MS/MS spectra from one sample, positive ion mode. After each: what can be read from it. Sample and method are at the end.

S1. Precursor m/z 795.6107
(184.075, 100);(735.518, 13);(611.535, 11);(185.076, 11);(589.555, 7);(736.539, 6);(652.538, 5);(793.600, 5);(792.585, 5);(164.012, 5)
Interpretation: Probably PC O-38:5, C46H84NO7P, as [M+H]+. What was isolated is the M+1 isotope of that ion. Observed at 662 s.

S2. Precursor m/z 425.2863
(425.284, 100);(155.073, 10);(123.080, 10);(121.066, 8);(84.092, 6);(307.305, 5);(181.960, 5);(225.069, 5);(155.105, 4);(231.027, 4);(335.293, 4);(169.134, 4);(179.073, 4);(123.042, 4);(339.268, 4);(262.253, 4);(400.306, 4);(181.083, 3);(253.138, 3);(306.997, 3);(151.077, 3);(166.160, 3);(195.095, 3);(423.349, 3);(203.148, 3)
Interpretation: Ion formula probably C22H42NaO6+. Another ion of the same compound would help confirm this. Observed at 514 s.

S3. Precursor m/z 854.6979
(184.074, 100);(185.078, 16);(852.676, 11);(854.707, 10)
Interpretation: Likely formula C50H96NO7P ([M+H]+, ion C50H97NO7P+). Observed at 591 s.

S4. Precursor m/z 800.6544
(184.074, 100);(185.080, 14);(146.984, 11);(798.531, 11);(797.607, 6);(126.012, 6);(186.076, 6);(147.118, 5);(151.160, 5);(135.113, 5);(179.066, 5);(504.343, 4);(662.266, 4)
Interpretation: Fragments: 504.343 C26H51NO6P+, 146.984 C4H4O4P+. Likely formula C46H90NO7P ([M+H]+, ion C46H91NO7P+). Observed at 645 s.

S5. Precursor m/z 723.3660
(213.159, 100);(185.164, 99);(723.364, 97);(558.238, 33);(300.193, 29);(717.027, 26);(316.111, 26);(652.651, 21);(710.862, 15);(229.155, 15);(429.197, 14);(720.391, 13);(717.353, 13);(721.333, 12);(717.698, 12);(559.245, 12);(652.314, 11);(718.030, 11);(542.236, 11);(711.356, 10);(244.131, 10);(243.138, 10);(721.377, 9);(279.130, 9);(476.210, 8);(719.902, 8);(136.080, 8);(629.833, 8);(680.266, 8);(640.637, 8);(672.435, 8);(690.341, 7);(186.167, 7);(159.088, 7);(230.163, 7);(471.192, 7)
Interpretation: Unknown. Observed at 225 s.

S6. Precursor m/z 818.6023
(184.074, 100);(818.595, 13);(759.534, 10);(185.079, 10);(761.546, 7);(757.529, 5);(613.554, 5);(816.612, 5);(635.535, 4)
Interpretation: Mass differences fit C3H9N to 759.534. Fragments: 761.546 C45H78O7P+, 759.534 C45H76O7P+, 613.554 C41H73O3+. Likely formula C48H84NO7P ([M+H]+, ion C48H85NO7P+). Likely class: Glycerophospholipids. Observed at 580 s.

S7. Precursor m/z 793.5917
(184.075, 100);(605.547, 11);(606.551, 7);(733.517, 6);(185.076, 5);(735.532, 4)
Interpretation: Ion formula probably C46H83NO7P+. What was isolated is the M+1 isotope of that ion. Observed at 594 s.

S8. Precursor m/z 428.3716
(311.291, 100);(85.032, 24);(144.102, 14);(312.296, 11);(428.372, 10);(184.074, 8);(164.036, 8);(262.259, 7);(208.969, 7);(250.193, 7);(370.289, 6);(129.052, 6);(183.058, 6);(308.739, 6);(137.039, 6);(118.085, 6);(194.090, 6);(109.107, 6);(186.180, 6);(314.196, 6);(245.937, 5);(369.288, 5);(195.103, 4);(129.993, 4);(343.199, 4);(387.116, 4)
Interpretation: Fragment formulas: 311.291 C20H39O2+, 144.102 C7H14NO2+, 129.052 C6H9O3+, 118.085 C5H12NO2+. Ion formula probably C25H50NO4+. Observed at 503 s.

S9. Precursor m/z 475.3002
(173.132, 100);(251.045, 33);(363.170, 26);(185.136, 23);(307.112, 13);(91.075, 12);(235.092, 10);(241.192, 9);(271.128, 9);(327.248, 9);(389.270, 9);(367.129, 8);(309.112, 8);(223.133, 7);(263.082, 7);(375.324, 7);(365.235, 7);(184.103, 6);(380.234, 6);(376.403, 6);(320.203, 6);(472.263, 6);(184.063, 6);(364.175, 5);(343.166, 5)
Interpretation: Ion formula probably C28H43O6+. A better scan would help confirm this. Observed at 497 s.
Possible structures for C28H42O6 [M+H]+ (probability): 0.19 C=C1CC23CC1CCC2C1(C)CCC(OC(=O)CC)C(C)(COC(C)=O)C1CC3OC(=O)CC; 0.81 none of these

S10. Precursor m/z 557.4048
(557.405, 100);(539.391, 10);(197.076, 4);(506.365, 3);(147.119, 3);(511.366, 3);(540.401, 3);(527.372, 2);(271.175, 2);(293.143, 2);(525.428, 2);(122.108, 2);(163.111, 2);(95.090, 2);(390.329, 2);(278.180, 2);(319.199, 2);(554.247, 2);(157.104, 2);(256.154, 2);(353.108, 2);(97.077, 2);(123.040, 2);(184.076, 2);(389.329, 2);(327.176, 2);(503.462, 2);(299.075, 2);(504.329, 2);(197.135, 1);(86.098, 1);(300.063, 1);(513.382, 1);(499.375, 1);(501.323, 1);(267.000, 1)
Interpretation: Mass differences fit H2O to 539.391, C2H6O to 511.366. By mass alone: 97.077 C5H9N2+. Observed at 512 s.

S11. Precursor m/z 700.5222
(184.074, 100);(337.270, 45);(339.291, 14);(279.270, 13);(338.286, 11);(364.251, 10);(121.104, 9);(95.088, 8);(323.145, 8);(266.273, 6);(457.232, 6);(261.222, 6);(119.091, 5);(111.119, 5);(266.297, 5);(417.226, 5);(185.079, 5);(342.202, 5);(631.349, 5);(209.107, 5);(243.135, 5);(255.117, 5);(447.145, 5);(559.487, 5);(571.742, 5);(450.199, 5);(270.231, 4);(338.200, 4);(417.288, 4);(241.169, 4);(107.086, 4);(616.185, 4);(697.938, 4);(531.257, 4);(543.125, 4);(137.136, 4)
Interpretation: The ion is C39H75NO7P+. Likely class: Glycerophospholipids. A better scan would help confirm this. Observed at 416 s.

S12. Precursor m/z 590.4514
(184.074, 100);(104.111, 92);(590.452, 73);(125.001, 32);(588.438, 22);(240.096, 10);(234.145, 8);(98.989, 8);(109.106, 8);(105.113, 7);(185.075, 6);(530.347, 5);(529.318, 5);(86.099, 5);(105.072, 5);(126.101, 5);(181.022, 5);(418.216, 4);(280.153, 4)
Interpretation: Tentatively the lipid LPC O-24:2 (C32H64NO6P, [M+H]+). Observed at 518 s.

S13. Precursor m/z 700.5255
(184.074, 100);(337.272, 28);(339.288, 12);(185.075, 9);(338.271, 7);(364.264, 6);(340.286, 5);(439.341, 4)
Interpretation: Fragment formulas: 340.286 C20H38NO3+, 339.288 C21H39O3+, 338.271 C20H36NO3+, 337.272 C21H37O3+. Ion formula probably C39H75NO7P+. Observed at 449 s.

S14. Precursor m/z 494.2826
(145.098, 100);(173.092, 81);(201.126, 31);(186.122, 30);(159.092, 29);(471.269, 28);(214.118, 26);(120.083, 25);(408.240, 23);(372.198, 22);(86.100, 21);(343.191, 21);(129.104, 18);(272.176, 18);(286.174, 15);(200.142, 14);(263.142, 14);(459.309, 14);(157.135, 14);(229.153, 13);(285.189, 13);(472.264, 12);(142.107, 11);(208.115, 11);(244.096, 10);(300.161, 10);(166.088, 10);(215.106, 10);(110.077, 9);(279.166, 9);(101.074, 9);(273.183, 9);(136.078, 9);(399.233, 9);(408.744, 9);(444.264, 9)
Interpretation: By mass alone: 157.135 C8H17N2O+, 142.107 C5H12N5+, 129.104 C6H13N2O+. Observed at 225 s.

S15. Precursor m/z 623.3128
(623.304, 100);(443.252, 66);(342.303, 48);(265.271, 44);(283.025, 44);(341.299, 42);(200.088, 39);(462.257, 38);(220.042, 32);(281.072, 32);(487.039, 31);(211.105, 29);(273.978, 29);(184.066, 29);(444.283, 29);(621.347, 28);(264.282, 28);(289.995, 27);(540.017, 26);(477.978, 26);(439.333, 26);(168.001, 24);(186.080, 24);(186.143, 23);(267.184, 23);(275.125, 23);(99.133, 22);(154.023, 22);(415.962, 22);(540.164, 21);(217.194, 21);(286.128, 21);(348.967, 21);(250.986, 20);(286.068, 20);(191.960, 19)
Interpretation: Mass differences fit C6H12O6 to 443.252. Tentatively the lipid LPI 18:0 (C27H53O12P, [M+Na]+). A better scan would help confirm this. Observed at 433 s.

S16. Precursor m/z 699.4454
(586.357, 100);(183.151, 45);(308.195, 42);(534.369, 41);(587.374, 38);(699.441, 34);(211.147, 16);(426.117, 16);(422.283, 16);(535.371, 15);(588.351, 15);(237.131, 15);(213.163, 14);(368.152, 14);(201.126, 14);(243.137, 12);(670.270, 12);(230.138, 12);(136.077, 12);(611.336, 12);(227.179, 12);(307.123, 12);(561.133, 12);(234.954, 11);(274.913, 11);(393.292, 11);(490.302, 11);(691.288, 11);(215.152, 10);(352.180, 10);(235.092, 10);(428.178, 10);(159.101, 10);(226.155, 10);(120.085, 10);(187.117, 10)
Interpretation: Not annotated. Observed at 273 s.

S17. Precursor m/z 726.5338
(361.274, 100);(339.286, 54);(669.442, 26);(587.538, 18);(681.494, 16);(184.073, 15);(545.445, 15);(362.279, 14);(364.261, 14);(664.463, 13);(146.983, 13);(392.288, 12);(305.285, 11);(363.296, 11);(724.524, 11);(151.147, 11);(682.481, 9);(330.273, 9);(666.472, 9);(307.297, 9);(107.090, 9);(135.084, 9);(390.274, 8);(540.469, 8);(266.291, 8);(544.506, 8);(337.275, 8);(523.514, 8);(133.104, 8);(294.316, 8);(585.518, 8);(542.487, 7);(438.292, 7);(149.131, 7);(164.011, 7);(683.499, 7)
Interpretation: Ion formula probably C41H77NO7P+. A better scan would help confirm this. Observed at 623 s.

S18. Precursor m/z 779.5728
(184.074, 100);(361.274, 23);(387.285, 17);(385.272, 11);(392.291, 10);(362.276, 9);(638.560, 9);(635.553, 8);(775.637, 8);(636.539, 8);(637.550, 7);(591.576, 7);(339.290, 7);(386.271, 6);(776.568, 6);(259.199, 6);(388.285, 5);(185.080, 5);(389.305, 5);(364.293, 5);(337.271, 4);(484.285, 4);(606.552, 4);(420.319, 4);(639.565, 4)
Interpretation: Ion formula probably C45H81NO7P+. What was isolated is the M+1 isotope of that ion. Observed at 485 s.

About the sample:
Source: Homo sapiens
Acquired on: maXis
Method: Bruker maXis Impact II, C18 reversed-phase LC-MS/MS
Material: sputum
Extract: ethyl acetate and methanol
Clinical group: cystic fibrosis
Dataset: Longitudinal CF Sputum Samples
Tags: Cystic Fibrosis
Accession: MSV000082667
